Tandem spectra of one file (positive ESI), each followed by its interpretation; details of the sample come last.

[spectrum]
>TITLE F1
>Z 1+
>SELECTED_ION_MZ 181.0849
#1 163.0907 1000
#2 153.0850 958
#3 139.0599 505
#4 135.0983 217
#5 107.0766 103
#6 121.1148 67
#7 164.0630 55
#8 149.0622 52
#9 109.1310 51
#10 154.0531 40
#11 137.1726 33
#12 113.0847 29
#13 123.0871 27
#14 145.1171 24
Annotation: Best ion formula, uncertain: C10H13O3+. A better scan would help confirm this. Some main peaks are unassigned, so the spectrum may be mixed. Retention time: 677 s.

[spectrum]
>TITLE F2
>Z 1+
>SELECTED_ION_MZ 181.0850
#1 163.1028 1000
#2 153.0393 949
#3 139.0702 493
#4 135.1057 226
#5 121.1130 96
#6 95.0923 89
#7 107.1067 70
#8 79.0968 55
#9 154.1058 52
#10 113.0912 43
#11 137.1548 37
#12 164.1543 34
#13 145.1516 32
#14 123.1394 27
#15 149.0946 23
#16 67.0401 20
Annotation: Best ion formula, uncertain: C10H13O3+. A better scan would help confirm this. Some main peaks are unassigned, so the spectrum may be mixed. Retention time: 674 s.

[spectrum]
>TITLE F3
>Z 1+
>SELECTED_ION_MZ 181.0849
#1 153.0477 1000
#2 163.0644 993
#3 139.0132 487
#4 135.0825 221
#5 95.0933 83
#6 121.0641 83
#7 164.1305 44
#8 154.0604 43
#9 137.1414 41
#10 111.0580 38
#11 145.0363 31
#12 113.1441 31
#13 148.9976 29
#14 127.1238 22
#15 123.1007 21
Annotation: Best ion formula, uncertain: C10H13O3+. A better scan would help confirm this. Some main peaks are unassigned, so the spectrum may be mixed. Retention time: 675 s.

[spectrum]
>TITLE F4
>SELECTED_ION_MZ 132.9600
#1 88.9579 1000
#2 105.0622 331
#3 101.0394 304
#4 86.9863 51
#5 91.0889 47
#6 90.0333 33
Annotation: Reads as inorganic or metal-containing ion. A better scan would help confirm this. Retention time: 674 s.

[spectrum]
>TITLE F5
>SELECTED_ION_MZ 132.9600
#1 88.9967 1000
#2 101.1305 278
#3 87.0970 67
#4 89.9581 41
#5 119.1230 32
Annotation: Reads as inorganic or metal-containing ion. A better scan would help confirm this. Retention time: 676 s.

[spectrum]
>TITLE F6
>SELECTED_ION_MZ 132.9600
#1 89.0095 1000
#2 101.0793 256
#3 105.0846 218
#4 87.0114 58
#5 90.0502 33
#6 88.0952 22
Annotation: Reads as inorganic or metal-containing ion. A better scan would help confirm this. Retention time: 676 s.

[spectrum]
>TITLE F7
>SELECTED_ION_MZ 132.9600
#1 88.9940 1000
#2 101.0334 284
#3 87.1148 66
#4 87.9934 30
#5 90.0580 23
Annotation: Reads as inorganic or metal-containing ion. A better scan would help confirm this. Retention time: 673 s.

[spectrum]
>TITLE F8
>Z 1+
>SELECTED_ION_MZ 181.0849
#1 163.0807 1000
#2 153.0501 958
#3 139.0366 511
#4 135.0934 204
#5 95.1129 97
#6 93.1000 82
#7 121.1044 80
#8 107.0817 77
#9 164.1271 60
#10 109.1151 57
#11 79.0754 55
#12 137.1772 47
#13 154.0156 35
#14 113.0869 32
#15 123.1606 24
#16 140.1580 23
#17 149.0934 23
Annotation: Best ion formula, uncertain: C10H13O3+. A better scan would help confirm this. Some main peaks are unassigned, so the spectrum may be mixed. Retention time: 673 s.

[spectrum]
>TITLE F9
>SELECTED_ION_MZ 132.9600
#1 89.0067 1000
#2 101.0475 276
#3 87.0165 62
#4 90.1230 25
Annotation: Reads as inorganic or metal-containing ion. A better scan would help confirm this. Retention time: 671 s.

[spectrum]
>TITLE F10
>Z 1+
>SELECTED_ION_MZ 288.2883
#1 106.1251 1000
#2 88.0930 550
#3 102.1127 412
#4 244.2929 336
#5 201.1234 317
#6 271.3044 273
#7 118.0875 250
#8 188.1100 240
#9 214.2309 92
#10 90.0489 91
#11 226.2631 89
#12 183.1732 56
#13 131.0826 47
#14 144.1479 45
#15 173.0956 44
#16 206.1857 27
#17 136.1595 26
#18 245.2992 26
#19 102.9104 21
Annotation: Best ion formula, uncertain: C17H38NO2+. A better scan would help confirm this. Some main peaks are unassigned, so the spectrum may be mixed. Retention time: 674 s.

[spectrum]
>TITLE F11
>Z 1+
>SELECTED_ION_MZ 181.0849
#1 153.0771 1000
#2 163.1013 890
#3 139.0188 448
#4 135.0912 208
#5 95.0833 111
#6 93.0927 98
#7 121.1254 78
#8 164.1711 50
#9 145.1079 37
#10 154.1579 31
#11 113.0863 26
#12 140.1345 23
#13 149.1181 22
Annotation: Precursor loses C3H2O3 to 95.0833. Best ion formula, uncertain: C10H13O3+. A better scan would help confirm this. Some main peaks are unassigned, so the spectrum may be mixed. Retention time: 673 s.

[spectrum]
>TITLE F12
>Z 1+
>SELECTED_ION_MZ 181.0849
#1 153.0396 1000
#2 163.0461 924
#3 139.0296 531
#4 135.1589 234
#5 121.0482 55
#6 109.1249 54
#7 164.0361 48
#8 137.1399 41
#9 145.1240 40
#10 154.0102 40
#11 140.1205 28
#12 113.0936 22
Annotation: Best ion formula, uncertain: C10H13O3+. A better scan would help confirm this. Some main peaks are unassigned, so the spectrum may be mixed. Retention time: 671 s.

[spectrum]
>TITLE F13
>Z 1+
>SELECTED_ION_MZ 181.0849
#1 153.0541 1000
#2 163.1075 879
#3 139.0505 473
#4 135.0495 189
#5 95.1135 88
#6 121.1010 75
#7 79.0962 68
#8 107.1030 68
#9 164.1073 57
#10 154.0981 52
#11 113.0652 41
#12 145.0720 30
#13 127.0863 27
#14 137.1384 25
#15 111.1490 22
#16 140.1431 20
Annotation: Precursor loses C2H4 to 153.0541. Best ion formula, uncertain: C10H13O3+. A better scan would help confirm this. Some main peaks are unassigned, so the spectrum may be mixed. Retention time: 670 s.

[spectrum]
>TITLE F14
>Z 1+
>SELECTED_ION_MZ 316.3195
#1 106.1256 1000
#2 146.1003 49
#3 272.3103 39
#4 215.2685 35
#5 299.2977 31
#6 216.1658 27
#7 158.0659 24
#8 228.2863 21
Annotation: Best ion formula, uncertain: C19H42NO2+. A better scan would help confirm this. Some main peaks are unassigned, so the spectrum may be mixed. Retention time: 675 s.

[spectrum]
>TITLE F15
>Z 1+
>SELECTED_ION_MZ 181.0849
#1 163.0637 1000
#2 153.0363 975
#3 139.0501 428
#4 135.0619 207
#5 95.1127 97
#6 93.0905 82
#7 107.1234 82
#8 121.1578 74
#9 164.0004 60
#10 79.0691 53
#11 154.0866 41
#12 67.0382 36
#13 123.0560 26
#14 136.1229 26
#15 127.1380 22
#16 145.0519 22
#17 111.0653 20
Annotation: Best ion formula, uncertain: C10H13O3+. A better scan would help confirm this. Some main peaks are unassigned, so the spectrum may be mixed. Retention time: 672 s.

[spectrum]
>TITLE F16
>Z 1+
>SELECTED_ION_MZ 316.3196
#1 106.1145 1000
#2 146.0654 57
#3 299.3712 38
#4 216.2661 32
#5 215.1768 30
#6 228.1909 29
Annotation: Best ion formula, uncertain: C19H42NO2+. A better scan would help confirm this. Some main peaks are unassigned, so the spectrum may be mixed. Retention time: 676 s.

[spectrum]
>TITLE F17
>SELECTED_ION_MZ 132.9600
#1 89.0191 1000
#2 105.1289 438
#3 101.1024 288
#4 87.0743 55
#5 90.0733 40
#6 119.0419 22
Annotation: Reads as inorganic or metal-containing ion. A better scan would help confirm this. Retention time: 672 s.

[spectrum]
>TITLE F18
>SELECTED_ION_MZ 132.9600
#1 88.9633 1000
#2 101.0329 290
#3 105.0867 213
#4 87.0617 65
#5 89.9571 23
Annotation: Reads as inorganic or metal-containing ion. A better scan would help confirm this. Retention time: 675 s.

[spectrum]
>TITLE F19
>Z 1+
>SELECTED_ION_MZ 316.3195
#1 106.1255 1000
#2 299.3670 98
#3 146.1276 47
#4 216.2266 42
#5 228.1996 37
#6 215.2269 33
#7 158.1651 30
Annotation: Best ion formula, uncertain: C19H42NO2+. A better scan would help confirm this. Some main peaks are unassigned, so the spectrum may be mixed. Retention time: 677 s.

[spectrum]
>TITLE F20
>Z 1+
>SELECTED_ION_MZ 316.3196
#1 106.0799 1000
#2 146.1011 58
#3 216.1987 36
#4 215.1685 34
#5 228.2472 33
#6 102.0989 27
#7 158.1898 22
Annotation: Best ion formula, uncertain: C19H42NO2+. A better scan would help confirm this. Some main peaks are unassigned, so the spectrum may be mixed. Retention time: 675 s.

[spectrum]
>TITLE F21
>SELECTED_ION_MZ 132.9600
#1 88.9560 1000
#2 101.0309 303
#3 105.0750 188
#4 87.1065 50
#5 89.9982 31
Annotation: Reads as inorganic or metal-containing ion. A better scan would help confirm this. Retention time: 677 s.

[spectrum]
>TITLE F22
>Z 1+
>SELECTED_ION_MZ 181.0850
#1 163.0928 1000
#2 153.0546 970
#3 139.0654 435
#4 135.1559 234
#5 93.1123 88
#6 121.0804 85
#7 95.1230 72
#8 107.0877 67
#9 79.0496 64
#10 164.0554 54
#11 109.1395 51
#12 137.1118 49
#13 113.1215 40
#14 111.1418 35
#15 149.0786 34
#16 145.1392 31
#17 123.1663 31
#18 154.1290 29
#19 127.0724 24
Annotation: Precursor loses C2H4 to 153.0546. Best ion formula, uncertain: C10H13O3+. A better scan would help confirm this. Some main peaks are unassigned, so the spectrum may be mixed. Retention time: 676 s.

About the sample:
Sample origin: Homo sapiens
Instrument: LTQ Orbitrap Velos (Thermo Scientific)
Material: maternal plasma
Project: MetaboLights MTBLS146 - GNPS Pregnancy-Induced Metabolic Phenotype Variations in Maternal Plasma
Keywords: Homo sapiens
